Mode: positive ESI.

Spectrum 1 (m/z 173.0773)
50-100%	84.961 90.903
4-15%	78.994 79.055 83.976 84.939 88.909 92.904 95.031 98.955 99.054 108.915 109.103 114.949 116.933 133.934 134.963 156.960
Low-mass fragments fit 99.054 C4H7N2O+. tR 1.9 min.

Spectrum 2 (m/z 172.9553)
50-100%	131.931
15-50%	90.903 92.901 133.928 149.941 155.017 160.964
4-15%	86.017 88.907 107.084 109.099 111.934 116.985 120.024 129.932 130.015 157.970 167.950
Likely inorganic or metal-containing ion. (p = 0.65). tR 3.4 min.

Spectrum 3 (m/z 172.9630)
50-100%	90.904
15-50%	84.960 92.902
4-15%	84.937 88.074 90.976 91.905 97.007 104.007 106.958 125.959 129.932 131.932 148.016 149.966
Likely inorganic or metal-containing ion. (p = 0.65). tR 4.0 min.

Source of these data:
Mass spectrometer: maXis
Run type: blank
Method: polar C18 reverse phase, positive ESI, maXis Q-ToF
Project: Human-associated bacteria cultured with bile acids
